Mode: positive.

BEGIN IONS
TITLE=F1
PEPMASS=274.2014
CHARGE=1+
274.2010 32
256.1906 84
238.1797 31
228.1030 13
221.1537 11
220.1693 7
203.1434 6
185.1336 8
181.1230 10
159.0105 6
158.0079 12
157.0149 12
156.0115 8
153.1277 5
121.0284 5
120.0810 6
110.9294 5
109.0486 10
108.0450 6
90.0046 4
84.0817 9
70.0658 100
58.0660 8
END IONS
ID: Tentative composition C14H28NO4+. Observed at 147 s.
Assigned peaks: 274.2010 = precursor; 256.1906 = C14H26NO3+ (H2O lost); 238.1797 = C14H24NO2+ (2 H2O lost); 221.1537 = C14H21O2+ (2 H2O + NH3 lost); 220.1693 = C14H22NO+ (3 H2O lost); 203.1434 = C14H19O+ (H9NO3 lost); 185.1336 = C14H17+ (H11NO4 lost); 181.1230 = C11H17O2+ (C3H11NO2 lost); 153.1277 = C10H17O+ (C4H11NO3 lost); 121.0284 = C7H5O2+ (C7H23NO2 lost); 120.0810 = C8H10N+ (C6H18O4 lost); 108.0450 = C6H6NO+ (C8H22O3 lost); 84.0817 = C5H10N+ (C9H18O4 lost); 70.0658 = C4H8N+; 58.0660 = C3H8N+

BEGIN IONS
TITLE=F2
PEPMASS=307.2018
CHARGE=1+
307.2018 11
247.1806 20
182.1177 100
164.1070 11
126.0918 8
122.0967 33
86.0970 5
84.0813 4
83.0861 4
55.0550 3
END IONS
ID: Tentative composition C17H27N2O3+. Observed at 145 s.
Assigned peaks: 307.2018 = precursor; 247.1806 = C15H23N2O+ (C2H4O2 lost); 182.1177 = C10H16NO2+ (C7H11NO lost); 164.1070 = C10H14NO+ (C7H13NO2 lost); 126.0918 = C7H12NO+ (C10H15NO2 lost); 122.0967 = C8H12N+ (C9H15NO3 lost); 86.0970 = C5H12N+

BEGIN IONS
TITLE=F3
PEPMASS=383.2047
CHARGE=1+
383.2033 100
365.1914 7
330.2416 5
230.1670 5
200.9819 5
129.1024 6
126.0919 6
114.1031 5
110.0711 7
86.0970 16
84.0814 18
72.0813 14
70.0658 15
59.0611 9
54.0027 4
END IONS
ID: Tentative formulas, best first: C14H32N4O6P+, score 0.72. If right, neutral C14H31N4O6P, [M+H]+. If C14H32N4O6P+: fragment formulas: 129.1024 C6H13N2O+, 126.0919 C7H12NO+, 114.1031 C5H12N3+, 110.0711 C5H8N3+, 86.0970 C5H12N+, 84.0814 C5H10N+, 72.0813 C4H10N+, 70.0658 C4H8N+, 59.0611 C2H7N2+. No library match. Observed at 162 s.

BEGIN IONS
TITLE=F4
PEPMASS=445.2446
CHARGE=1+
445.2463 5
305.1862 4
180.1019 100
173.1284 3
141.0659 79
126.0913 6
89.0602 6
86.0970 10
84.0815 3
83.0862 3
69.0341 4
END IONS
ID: Tentative composition C23H33N4O5+. Another ion of the same compound would help confirm this. Observed at 179 s.
Assigned peaks: 445.2463 = precursor; 305.1862 = C17H25N2O3+ (C6H8N2O2 lost); 180.1019 = C10H14NO2+; 141.0659 = C6H9N2O2+; 126.0913 = C7H12NO+; 86.0970 = C5H12N+

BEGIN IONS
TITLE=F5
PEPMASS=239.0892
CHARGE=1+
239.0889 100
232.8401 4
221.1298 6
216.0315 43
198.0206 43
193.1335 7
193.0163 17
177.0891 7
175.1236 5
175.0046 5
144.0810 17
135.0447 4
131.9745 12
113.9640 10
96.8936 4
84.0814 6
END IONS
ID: By mass alone: 144.0810 C10H10N+, 84.0814 C5H10N+. No confident formula. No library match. Observed at 145 s.

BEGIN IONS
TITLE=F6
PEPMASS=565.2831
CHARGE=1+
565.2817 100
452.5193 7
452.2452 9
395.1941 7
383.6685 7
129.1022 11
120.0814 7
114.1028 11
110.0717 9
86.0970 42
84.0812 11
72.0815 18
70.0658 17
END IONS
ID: By mass alone: 129.1022 C6H13N2O+, 120.0814 C8H10N+, 114.1028 C5H12N3+, 110.0717 C5H8N3+, 86.0970 C5H12N+, 84.0812 C5H10N+. No confident formula. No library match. Observed at 159 s.

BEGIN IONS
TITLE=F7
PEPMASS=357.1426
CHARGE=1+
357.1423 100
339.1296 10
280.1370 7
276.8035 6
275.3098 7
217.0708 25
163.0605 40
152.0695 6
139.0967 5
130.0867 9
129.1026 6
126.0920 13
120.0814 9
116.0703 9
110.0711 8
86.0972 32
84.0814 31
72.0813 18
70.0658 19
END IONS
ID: Tentative composition C17H22N2NaO5+. Another ion of the same compound would help confirm this. Observed at 161 s.
Assigned peaks: 357.1423 = precursor; 217.0708 = C10H12NNaO3+•; 163.0605 = C6H11O5+ (C11H11N2Na lost); 130.0867 = C6H12NO2+; 129.1026 = C6H13N2O+; 126.0920 = C7H12NO+; 120.0814 = C8H10N+; 116.0703 = C5H10NO2+; 86.0972 = C5H12N+; 84.0814 = C5H10N+; 72.0813 = C4H10N+; 70.0658 = C4H8N+

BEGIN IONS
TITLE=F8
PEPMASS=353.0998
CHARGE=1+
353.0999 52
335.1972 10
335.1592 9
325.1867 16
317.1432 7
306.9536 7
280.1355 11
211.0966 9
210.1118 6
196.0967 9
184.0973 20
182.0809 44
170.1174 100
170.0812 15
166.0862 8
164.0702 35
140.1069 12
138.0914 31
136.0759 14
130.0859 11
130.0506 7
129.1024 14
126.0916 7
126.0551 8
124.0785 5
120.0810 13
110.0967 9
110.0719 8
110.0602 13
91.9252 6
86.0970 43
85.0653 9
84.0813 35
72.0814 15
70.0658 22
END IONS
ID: By mass alone: 170.0812 C8H12NO3+, 140.1069 C8H14NO+, 138.0914 C8H12NO+, 136.0759 C8H10NO+, 130.0506 C5H8NO3+, 129.1024 C6H13N2O+, 126.0916 C7H12NO+, 126.0551 C6H8NO2+, 120.0810 C8H10N+, 110.0967 C7H12N+, 110.0719 C5H8N3+, 110.0602 C6H8NO+, 86.0970 C5H12N+, 85.0653 C5H9O+, 84.0813 C5H10N+, 72.0814 C4H10N+. No confident formula. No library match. Observed at 146 s.

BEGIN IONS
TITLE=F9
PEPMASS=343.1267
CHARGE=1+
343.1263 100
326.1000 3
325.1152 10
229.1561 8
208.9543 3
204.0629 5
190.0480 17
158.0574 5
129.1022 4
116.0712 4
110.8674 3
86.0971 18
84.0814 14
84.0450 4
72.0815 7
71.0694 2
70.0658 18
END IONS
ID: Precursor loses NH3 to 326.1000. By mass alone: 129.1022 C6H13N2O+, 116.0712 C5H10NO2+, 86.0971 C5H12N+, 84.0814 C5H10N+, 84.0450 C4H6NO+, 72.0815 C4H10N+. No confident formula. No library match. Observed at 149 s.

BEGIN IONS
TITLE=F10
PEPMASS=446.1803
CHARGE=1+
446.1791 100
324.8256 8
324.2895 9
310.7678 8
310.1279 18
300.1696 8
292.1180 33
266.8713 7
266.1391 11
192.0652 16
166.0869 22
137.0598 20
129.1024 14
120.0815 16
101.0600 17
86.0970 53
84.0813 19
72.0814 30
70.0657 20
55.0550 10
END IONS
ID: By mass alone: 166.0869 C9H12NO2+, 129.1024 C6H13N2O+, 120.0815 C8H10N+, 101.0600 C5H9O2+, 86.0970 C5H12N+, 84.0813 C5H10N+, 72.0814 C4H10N+, 70.0657 C4H8N+. No confident formula. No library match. Observed at 153 s.

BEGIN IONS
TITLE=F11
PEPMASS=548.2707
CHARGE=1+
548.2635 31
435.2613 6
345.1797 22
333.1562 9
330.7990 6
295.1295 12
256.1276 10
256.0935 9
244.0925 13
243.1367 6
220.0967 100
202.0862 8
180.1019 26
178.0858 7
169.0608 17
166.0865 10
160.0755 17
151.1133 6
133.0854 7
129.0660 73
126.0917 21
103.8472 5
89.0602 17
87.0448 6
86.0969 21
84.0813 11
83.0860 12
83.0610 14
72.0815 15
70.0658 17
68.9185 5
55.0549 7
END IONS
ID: By mass alone: 169.0608 C7H9N2O3+, 129.0660 C5H9N2O2+, 126.0917 C7H12NO+, 89.0602 C4H9O2+, 87.0448 C4H7O2+, 86.0969 C5H12N+, 84.0813 C5H10N+, 83.0860 C6H11+, 83.0610 C4H7N2+, 70.0658 C4H8N+. Tentative formulas, best first: C26H38N5O8+, score 0.12. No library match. Observed at 178 s.

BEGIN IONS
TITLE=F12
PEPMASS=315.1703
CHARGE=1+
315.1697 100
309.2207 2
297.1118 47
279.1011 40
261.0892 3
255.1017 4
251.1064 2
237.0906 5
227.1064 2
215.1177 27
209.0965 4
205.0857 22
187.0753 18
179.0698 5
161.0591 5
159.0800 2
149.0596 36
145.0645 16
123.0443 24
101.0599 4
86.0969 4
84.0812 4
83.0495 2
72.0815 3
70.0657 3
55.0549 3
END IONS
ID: Tentative composition C18H23N2O3+. This scan alone may not settle the call. Observed at 148 s.
Assigned peaks: 315.1697 = precursor; 255.1017 = C16H15O3+ (C2H8N2 lost); 251.1064 = C17H15O2+ (CH8N2O lost); 237.0906 = C16H13O2+ (C2H10N2O lost); 227.1064 = C15H15O2+ (C3H8N2O lost); 215.1177 = C13H15N2O+ (C5H8O2 lost); 209.0965 = C15H13O+ (C3H10N2O2 lost); 205.0857 = C12H13O3+ (C6H10N2 lost); 187.0753 = C12H11O2+ (C6H12N2O lost); 179.0698 = C10H11O3+ (C8H12N2 lost); 161.0591 = C10H9O2+ (C8H14N2O lost); 149.0596 = C9H9O2+ (C9H14N2O lost); 145.0645 = C10H9O+ (C8H14N2O2 lost); 123.0443 = C7H7O2+ (C11H16N2O lost); 101.0599 = C5H9O2+; 86.0969 = C5H12N+; 84.0812 = C5H10N+; 83.0495 = C5H7O+; 72.0815 = C4H10N+; 70.0657 = C4H8N+; 55.0549 = C4H7+

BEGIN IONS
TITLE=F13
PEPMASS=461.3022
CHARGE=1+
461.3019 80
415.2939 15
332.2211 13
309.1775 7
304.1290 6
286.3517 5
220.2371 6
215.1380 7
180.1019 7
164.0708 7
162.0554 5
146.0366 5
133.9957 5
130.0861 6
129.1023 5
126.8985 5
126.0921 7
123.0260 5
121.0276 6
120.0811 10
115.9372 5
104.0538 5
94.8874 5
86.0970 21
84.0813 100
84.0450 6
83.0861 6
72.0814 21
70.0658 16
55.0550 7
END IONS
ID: By mass alone: 130.0861 C6H12NO2+, 126.0921 C7H12NO+, 120.0811 C8H10N+, 86.0970 C5H12N+, 84.0813 C5H10N+, 84.0450 C4H6NO+, 83.0861 C6H11+, 72.0814 C4H10N+, 70.0658 C4H8N+. No confident formula. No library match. Observed at 165 s.

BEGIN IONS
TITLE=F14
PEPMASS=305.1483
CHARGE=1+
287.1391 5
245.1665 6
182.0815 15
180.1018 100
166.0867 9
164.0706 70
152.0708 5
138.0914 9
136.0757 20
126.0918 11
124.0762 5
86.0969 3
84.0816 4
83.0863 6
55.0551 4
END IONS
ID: Tentative composition C16H21N2O4+. Observed at 164 s.
Assigned peaks: 287.1391 = C16H19N2O3+ (H2O lost); 182.0815 = C9H12NO3+ (C7H9NO lost); 180.1018 = C10H14NO2+ (C6H7NO2 lost); 166.0867 = C9H12NO2+ (C7H9NO2 lost); 164.0706 = C9H10NO2+ (C7H11NO2 lost); 152.0708 = C8H10NO2+ (C8H11NO2 lost); 138.0914 = C8H12NO+ (C8H9NO3 lost); 136.0757 = C8H10NO+ (C8H11NO3 lost); 126.0918 = C7H12NO+ (C9H9NO3 lost); 124.0762 = C7H10NO+ (C9H11NO3 lost); 84.0816 = C5H10N+; 83.0863 = C6H11+

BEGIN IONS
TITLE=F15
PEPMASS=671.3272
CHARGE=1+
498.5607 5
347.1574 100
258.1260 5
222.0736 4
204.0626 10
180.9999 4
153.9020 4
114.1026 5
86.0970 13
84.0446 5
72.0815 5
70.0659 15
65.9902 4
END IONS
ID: By mass alone: 114.1026 C5H12N3+, 86.0970 C5H12N+. No confident formula. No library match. Observed at 162 s.

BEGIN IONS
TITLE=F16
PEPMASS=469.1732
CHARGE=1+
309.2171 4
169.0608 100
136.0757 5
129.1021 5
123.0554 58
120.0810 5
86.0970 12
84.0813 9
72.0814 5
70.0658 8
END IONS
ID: By mass alone: 169.0608 C7H9N2O3+, 123.0554 C6H7N2O+, 120.0810 C8H10N+, 86.0970 C5H12N+, 84.0813 C5H10N+, 72.0814 C4H10N+, 70.0658 C4H8N+. Tentative formulas, best first: C22H30ClN2O7+, score 0.12. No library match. Observed at 155 s.

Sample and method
Organism or sample type: Homo sapiens
Mass spectrometer: Q Exactive
This injection: clinical group: rheumatoid arthritis; material: feces; treatment: anti-inflammatory diet; extract: methanol-water (1:1); method: C18 reverse phase, ESI positive, Q Exactive; time: visit T3
Dataset: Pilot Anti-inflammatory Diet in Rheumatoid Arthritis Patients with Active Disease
